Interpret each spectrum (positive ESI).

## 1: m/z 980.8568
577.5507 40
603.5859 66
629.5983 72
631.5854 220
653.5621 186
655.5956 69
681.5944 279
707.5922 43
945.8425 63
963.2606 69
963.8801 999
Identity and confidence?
Best ion formula, uncertain: C63H114NO6+. Much of the strong signal is not assigned to this ion. RT 72.5 min.

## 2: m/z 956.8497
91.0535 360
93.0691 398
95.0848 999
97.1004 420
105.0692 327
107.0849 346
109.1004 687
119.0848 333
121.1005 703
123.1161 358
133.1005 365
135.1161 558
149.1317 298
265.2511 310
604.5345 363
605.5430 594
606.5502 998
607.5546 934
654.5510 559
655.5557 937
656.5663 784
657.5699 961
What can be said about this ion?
Best ion formula, uncertain: C61H112NO6+. The selected precursor is its M+2 isotope peak. RT 72.6 min.

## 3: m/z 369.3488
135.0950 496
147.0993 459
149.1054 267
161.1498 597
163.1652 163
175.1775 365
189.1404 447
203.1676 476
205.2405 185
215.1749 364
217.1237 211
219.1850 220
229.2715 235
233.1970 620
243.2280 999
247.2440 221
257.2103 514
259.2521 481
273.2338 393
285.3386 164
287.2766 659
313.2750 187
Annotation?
Ion formula C27H45+; adduct and structure open. A better scan would help confirm this. Much of the strong signal is not assigned to this ion. RT 72.7 min.

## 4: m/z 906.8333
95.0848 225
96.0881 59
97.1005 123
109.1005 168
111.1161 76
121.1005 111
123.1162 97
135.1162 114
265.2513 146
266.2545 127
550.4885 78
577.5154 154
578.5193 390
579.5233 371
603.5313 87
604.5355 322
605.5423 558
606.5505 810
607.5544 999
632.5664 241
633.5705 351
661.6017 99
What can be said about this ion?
Low-mass fragments fit 135.1162 C10H15+, 123.1162 C9H15+, 121.1005 C9H13+, 111.1161 C8H15+, 109.1005 C8H13+, 97.1005 C7H13+, 95.0848 C7H11+. No confident formula. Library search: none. RT 72.7 min.

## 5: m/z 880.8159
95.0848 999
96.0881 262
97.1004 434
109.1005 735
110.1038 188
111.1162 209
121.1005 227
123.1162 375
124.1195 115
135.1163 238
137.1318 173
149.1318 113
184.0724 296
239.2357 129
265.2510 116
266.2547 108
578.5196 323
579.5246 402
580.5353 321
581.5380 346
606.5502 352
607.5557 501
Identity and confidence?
Low-mass fragments fit 149.1318 C11H17+, 137.1318 C10H17+, 135.1163 C10H15+, 123.1162 C9H15+, 121.1005 C9H13+, 111.1162 C8H15+, 109.1005 C8H13+, 97.1004 C7H13+, 95.0848 C7H11+. No confident formula. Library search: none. RT 72.8 min.

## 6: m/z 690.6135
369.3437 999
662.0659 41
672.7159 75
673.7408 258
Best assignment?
Best ion formula, uncertain: C47H80NO2+. Much of the strong signal is not assigned to this ion. RT 72.8 min.

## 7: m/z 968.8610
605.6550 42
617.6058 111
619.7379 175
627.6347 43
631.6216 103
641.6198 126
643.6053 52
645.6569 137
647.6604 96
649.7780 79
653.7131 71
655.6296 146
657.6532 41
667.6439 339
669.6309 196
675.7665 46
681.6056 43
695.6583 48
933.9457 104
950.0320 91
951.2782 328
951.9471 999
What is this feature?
Best ion formula, uncertain: C62H114NO6+. A better scan would help confirm this. RT 72.9 min.

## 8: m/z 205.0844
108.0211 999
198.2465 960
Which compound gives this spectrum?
Best ion formula, uncertain: C12H13O3+. A better scan would help confirm this. RT 72.9 min.

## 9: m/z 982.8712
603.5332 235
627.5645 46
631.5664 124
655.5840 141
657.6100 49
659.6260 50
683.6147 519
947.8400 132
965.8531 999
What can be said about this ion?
Ion formula C63H116NO6+; adduct and structure open. A better scan would help confirm this. RT 73.0 min.

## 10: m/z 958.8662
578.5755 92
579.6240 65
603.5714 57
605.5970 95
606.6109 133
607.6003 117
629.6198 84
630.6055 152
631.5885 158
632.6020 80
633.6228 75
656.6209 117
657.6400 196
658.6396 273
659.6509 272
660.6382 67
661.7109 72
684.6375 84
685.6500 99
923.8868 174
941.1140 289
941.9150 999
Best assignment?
Best ion formula, uncertain: C61H114NO6+. The selected precursor is its M+2 isotope peak. RT 73.0 min.

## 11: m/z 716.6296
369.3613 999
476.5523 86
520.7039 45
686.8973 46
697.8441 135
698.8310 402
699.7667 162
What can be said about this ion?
Best ion formula, uncertain: C49H82NO2+. RT 73.0 min.

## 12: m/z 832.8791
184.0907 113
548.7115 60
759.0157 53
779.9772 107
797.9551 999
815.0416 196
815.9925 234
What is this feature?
Best ion formula, uncertain: C56H114NO2+. A better scan would help confirm this. Much of the strong signal is not assigned to this ion. RT 73.0 min.

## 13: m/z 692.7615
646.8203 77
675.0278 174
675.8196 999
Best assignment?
Likely inorganic or metal-containing ion. A better scan would help confirm this. RT 73.1 min.

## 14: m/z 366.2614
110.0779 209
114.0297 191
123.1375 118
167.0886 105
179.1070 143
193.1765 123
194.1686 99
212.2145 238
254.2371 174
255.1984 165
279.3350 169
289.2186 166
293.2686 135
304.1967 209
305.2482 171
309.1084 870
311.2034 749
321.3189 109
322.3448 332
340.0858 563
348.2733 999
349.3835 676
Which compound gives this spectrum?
Best ion formula, uncertain: C21H36NO4+. A better scan would help confirm this. RT 73.1 min.

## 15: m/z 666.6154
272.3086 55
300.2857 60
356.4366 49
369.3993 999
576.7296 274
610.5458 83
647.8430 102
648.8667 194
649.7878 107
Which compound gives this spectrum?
Ion formula C45H80NO2+; adduct and structure open. A better scan would help confirm this. RT 73.3 min.

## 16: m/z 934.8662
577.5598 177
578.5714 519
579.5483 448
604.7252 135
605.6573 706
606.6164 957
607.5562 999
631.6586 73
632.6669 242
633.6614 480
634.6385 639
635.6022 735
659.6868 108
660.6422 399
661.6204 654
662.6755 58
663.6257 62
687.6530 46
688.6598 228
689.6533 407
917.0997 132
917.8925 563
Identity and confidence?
Best ion formula, uncertain: C59H114NO6+. The selected precursor is its M+2 isotope peak. RT 73.4 min.

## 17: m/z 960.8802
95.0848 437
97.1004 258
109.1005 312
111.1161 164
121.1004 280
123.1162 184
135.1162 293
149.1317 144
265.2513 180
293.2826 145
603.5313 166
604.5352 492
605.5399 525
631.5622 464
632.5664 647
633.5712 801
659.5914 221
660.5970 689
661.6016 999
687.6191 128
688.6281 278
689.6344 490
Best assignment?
Best ion formula, uncertain: C61H116NO6+. The selected precursor is its M+2 isotope peak. RT 73.4 min.

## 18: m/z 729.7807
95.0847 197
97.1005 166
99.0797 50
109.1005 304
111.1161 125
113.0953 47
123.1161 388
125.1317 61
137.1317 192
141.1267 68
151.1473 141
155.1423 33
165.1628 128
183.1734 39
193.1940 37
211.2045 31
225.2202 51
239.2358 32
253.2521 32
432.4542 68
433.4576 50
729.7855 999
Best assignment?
Tentative formulas, best first: C51H101O+, score 0.81. Top candidate: [M+H]+ of C51H100O. Under C51H101O+: fragment formulas: 253.2521 C17H33O+, 239.2358 C16H31O+, 225.2202 C15H29O+, 211.2045 C14H27O+, 193.1940 C14H25+, 183.1734 C12H23O+, 165.1628 C12H21+, 155.1423 C10H19O+, 151.1473 C11H19+, 141.1267 C9H17O+, 137.1317 C10H17+, 125.1317 C9H17+, 123.1161 C9H15+, 113.0953 C7H13O+, 111.1161 C8H15+, 109.1005 C8H13+, 99.0797 C6H11O+, 97.1005 C7H13+, 95.0847 C7H11+. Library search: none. RT 73.5 min.

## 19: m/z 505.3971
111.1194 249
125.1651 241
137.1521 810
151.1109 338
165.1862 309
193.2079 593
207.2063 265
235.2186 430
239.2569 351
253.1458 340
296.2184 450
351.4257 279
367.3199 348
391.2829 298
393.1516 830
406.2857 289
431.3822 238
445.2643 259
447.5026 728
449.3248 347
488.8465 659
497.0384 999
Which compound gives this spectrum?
Best ion formula, uncertain: C30H53N2O4+. A better scan would help confirm this. RT 73.5 min.

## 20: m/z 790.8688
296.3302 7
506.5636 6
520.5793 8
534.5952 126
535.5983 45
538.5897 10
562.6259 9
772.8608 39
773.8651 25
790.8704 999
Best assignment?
[M+H]+ of C54H111NO; a weak lead is N,N-dioctadecyloctadecan-1-amine oxide, CCCCCCCCCCCCCCCCCC[N+]([O-])(CCCCCCCCCCCCCCCCCC)CCCCCCCCCCCCCCCCCC or something close to it. RT 73.6 min.
Peak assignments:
  790.8704 precursor
  772.8608 C54H110N+ (H2O lost)
  562.6259 C39H80N+
  538.5897 C36H76NO+
  534.5952 C37H76N+
  520.5793 C36H74N+
  506.5636 C35H72N+
  296.3302 C20H42N+
Ranked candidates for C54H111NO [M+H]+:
  N,N-dioctadecyloctadecan-1-amine oxide, CCCCCCCCCCCCCCCCCC[N+]([O-])(CCCCCCCCCCCCCCCCCC)CCCCCCCCCCCCCCCCCC 0.60
  none of these 0.40

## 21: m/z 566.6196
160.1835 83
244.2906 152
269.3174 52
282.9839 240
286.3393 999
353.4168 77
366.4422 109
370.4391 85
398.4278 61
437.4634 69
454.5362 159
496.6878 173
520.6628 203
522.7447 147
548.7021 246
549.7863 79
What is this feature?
Ion formula C38H80NO+; adduct and structure open. A better scan would help confirm this. RT 73.7 min.

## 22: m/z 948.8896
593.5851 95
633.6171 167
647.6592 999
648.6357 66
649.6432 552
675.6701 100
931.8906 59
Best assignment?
Ion formula C60H118NO6+; adduct and structure open. A better scan would help confirm this. RT 73.7 min.

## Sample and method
Species: Homo sapiens
Instrument: LTQ Orbitrap Velos
Sample: treatment: mock infection; method: lipidomics, positive mode, HSS T3 column, LTQ Orbitrap Velos; extract: MPLEx chloroform phase (lipids); material: primary human microvascular endothelial cells; time: 24 h
Project: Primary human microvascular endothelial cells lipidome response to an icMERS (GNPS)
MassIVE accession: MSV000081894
